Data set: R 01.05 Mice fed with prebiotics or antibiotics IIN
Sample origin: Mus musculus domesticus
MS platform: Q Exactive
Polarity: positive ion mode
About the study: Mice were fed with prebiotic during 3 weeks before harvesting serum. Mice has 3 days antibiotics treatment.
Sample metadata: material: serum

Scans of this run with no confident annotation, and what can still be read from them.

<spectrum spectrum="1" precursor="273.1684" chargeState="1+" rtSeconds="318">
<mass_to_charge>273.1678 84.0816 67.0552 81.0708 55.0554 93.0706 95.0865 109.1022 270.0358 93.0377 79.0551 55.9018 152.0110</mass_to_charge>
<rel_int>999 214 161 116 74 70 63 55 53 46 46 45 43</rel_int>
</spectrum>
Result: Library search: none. Formula: undetermined. Fragments with one fitting formula: 109.1022 C8H13+, 95.0865 C7H11+, 93.0706 C7H9+, 84.0816 C5H10N+, 81.0708 C6H9+, 79.0551 C6H7+, 67.0552 C5H7+. Often a marker: 84.0816 (lysine or pipecolate immonium); isomers are possible.

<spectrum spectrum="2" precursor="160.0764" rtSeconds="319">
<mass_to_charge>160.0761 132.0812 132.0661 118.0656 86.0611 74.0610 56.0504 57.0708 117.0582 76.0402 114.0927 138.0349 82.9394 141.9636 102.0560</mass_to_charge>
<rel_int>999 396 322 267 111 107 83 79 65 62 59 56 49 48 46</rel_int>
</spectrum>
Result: Best ion formula, uncertain: C10H10NO+.

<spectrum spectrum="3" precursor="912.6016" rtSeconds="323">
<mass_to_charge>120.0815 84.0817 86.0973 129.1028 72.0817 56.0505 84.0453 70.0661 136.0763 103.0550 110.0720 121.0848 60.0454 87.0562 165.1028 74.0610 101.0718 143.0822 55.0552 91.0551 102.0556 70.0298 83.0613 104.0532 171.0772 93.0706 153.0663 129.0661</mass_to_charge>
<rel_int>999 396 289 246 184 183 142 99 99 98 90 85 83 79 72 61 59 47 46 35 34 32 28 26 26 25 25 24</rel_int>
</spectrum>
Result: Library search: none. Formula: undetermined. Fragments with one fitting formula: 120.0815 C8H10N+, 110.0720 C5H8N3+, 103.0550 C8H7+, 101.0718 C4H9N2O+, 87.0562 C3H7N2O+, 86.0973 C5H12N+, 84.0817 C5H10N+, 84.0453 C4H6NO+, 74.0610 C3H8NO+, 72.0817 C4H10N+, 70.0661 C4H8N+, 60.0454 C2H6NO+, 56.0505 C3H6N+. Often a marker: 120.0815 (phenylalanine immonium), 86.0973 (leucine or isoleucine immonium), 84.0817 (lysine or pipecolate immonium); isomers are possible.

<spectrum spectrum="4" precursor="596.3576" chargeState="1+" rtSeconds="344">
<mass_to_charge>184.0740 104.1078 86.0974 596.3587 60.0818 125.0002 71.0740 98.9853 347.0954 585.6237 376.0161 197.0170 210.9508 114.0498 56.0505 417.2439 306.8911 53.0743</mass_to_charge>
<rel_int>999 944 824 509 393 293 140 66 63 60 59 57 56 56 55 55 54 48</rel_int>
<label>"C5H15NO4P+" "C5H14NO+" "C5H12N+" "C28H55NO10P+ precursor" "C3H10N+" "C2H6O4P+" "" "H4O4P+" "" "" "" "" "" "" "C3H6N+" "C21H38O6P+" "" ""</label>
</spectrum>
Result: Likely the lipid PC 20:1;O2 (C28H54NO10P, [M+H]+).

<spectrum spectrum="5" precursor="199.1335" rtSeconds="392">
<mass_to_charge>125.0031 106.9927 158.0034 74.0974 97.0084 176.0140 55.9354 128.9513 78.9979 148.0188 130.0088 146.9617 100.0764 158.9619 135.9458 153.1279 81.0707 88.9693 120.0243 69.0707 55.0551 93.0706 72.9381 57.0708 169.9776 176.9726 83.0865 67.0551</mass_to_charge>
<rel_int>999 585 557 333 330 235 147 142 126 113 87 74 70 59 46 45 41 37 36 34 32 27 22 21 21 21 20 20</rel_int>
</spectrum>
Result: Best ion formula, uncertain: C11H19O3+. This spectrum alone may not be enough to confirm it. Much of the strong signal is not assigned to this ion.

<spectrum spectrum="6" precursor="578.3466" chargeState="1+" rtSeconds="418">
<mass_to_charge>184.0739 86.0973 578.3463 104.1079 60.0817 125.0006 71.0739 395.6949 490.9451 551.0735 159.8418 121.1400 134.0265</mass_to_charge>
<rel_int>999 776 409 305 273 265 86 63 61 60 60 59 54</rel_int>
<label>"C5H15NO4P+" "C5H12N+" "C28H53NO9P+ precursor" "C5H14NO+" "C3H10N+" "C2H6O4P+" "" "" "" "" "" "" ""</label>
</spectrum>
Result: Likely the lipid PC 20:2;O (C28H52NO9P, [M+H]+).

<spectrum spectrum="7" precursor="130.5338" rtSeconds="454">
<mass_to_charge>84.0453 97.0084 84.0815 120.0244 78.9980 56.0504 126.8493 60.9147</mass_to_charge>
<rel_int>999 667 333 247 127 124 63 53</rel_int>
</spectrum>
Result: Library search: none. Formula: undetermined.

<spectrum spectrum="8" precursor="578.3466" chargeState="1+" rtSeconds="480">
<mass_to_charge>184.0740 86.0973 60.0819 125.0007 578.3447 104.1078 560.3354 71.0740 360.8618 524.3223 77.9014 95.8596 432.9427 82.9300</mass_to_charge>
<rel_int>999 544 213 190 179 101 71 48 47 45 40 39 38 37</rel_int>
<label>"C5H15NO4P+" "C5H12N+" "C3H10N+" "C2H6O4P+" "C28H53NO9P+ precursor" "C5H14NO+" "" "" "" "" "" "" "" ""</label>
</spectrum>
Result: Likely the lipid PC 20:2;O (C28H52NO9P, [M+H]+).
